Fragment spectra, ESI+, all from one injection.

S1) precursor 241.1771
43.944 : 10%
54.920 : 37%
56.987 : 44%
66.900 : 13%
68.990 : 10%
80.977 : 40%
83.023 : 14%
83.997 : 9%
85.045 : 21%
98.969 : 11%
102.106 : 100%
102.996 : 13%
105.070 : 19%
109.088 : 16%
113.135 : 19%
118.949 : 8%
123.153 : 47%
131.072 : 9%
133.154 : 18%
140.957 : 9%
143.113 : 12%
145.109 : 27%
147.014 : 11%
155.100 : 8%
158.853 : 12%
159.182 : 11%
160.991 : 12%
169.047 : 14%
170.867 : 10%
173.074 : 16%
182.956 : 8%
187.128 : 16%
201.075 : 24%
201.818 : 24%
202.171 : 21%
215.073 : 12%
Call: Unassigned. Retention 816 s.

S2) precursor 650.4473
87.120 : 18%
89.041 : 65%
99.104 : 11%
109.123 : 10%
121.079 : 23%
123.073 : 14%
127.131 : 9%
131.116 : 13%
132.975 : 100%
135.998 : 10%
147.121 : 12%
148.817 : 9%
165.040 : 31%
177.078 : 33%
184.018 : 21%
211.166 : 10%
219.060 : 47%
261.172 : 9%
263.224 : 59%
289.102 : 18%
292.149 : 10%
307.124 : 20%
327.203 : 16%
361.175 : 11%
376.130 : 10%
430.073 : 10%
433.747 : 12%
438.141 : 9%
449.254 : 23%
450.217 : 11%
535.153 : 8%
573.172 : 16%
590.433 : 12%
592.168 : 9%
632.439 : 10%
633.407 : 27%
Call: Ion formula probably C33H64NO11+. A better scan would help confirm this. Some main peaks are unassigned, so the spectrum may be mixed. Retention 813 s.

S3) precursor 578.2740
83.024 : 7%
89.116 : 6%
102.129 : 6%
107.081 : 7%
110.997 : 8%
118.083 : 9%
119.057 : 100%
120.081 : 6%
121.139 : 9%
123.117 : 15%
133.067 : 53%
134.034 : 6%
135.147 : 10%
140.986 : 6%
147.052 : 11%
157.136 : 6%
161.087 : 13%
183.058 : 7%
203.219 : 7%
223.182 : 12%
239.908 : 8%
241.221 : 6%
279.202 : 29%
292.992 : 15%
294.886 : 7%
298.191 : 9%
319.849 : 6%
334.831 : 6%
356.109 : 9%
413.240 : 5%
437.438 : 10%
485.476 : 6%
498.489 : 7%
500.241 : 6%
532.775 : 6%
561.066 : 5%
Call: Not annotated. Retention 815 s.

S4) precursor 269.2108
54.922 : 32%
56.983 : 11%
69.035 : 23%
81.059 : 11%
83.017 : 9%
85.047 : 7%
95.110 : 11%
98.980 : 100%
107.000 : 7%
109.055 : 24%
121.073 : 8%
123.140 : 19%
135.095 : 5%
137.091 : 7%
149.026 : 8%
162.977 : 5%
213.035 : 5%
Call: Composition C16H29O3+; not identified further. A better scan would help confirm this. Some main peaks are unassigned, so the spectrum may be mixed. Retention 815 s.

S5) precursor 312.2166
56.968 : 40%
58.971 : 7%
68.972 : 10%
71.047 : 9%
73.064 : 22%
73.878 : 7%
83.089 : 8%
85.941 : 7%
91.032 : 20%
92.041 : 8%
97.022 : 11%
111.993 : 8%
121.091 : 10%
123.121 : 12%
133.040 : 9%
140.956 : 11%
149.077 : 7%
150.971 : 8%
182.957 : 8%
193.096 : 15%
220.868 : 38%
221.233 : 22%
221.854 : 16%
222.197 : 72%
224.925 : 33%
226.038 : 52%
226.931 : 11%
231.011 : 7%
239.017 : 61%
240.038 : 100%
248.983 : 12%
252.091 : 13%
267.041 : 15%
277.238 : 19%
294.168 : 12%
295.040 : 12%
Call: Ion formula probably C17H30NO4+. Some main peaks are unassigned, so the spectrum may be mixed. Retention 813 s.

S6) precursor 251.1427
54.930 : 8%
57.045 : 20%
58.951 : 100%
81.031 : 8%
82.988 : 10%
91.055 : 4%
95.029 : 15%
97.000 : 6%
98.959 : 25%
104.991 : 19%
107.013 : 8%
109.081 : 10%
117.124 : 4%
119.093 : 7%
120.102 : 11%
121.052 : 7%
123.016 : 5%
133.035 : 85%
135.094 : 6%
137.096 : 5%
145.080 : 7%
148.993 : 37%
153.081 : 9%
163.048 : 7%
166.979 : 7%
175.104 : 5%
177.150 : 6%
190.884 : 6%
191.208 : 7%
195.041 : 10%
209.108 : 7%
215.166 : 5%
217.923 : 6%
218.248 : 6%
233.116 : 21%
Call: No annotation. Retention 813 s.

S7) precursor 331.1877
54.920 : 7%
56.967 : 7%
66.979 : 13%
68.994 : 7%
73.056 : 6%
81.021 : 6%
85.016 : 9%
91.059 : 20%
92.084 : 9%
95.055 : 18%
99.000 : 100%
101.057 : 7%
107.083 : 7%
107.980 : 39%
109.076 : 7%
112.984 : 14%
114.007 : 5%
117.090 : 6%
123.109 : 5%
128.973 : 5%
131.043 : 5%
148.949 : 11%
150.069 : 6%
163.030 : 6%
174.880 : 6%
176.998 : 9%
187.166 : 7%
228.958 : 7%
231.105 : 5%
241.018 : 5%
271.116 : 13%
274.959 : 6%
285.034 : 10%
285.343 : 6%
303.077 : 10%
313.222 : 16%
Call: Ion formula probably C18H28NaO4+. Retention 813 s.

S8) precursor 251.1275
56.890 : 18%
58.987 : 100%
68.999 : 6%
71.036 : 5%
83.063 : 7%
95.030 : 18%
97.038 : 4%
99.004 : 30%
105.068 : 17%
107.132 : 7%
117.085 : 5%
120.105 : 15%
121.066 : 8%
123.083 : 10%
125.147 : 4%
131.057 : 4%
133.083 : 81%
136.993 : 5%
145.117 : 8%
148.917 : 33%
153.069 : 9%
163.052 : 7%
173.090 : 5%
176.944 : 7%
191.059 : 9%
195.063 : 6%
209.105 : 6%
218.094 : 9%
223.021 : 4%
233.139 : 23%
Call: Composition C14H19O4+; not identified further. A better scan would help confirm this. Some main peaks are unassigned, so the spectrum may be mixed. Retention 811 s.

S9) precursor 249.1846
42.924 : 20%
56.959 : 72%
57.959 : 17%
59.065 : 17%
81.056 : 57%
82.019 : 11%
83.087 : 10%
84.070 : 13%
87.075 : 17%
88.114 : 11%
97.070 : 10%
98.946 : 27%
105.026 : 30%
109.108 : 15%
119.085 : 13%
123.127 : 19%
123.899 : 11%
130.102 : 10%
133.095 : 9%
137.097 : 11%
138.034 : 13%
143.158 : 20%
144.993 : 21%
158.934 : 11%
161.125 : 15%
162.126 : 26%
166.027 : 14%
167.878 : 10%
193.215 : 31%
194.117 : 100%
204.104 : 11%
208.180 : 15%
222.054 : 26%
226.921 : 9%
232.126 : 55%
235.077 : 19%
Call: No confident match or formula. Retention 814 s.

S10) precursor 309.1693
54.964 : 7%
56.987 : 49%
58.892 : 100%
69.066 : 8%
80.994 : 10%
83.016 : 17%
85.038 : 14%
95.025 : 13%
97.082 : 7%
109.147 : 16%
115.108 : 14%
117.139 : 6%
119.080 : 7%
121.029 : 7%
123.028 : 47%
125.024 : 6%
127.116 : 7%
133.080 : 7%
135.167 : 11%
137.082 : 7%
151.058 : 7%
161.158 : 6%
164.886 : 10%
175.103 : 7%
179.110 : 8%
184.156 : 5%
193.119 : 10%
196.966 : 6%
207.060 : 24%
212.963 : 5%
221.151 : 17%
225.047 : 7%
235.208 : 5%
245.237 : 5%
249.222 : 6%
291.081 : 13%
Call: Ion formula probably C17H25O5+. A better scan would help confirm this. Some main peaks are unassigned, so the spectrum may be mixed. Retention 813 s.

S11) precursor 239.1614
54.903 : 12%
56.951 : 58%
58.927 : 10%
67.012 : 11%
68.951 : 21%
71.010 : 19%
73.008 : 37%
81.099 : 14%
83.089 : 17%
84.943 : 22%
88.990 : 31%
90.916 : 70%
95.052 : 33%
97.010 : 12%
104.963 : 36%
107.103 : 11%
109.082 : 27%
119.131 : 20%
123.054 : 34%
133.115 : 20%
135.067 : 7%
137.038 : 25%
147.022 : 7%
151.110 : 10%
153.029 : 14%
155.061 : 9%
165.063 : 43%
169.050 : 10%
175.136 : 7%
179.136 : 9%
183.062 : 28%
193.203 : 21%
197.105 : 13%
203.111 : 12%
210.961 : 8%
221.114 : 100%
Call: Unknown. Retention 812 s.

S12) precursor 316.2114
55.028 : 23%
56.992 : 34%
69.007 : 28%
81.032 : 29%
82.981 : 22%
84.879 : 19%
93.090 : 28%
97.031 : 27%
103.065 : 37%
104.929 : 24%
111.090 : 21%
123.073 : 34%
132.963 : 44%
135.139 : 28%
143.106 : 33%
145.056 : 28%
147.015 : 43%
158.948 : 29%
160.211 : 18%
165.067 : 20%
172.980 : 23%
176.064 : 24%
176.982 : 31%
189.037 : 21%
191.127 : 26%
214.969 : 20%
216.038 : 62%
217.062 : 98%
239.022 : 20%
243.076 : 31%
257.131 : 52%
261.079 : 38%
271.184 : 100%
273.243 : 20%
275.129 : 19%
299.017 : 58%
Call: Ion formula probably C16H30NO5+. A better scan would help confirm this. Some main peaks are unassigned, so the spectrum may be mixed. Retention 817 s.

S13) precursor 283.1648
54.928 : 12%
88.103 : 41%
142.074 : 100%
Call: Ion formula probably C14H23N2O4+. A better scan would help confirm this. Retention 816 s.
Possible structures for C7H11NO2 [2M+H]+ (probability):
0.24 1-morpholin-4-ylprop-2-en-1-one, C=CC(=O)N1CCOCC1
0.76 something else

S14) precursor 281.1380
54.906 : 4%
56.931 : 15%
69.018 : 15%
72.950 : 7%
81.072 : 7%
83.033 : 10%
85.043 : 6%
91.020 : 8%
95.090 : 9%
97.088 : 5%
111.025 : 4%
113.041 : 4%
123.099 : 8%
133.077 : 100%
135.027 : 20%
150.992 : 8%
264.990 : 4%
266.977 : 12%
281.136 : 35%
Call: Composition C15H21O5+; not identified further. A better scan would help confirm this. Some main peaks are unassigned, so the spectrum may be mixed. Retention 812 s.

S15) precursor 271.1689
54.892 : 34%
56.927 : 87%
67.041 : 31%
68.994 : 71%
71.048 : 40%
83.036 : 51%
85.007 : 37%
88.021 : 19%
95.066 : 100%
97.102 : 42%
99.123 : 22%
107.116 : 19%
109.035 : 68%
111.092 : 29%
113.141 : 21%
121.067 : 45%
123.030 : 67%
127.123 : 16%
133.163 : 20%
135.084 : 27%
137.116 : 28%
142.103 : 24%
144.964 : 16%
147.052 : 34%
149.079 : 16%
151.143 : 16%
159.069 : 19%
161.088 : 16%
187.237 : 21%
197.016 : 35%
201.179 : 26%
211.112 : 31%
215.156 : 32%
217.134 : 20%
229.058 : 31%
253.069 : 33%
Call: Ion formula probably C18H23O2+. Possibly formed in the source. Some main peaks are unassigned, so the spectrum may be mixed. Retention 813 s.

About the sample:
Organism: Homo sapiens
Mass spectrometer: Orbitrap Eclipse
Material: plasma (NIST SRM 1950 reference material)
Method: MS/MS in quadrupole linear ion trap
Data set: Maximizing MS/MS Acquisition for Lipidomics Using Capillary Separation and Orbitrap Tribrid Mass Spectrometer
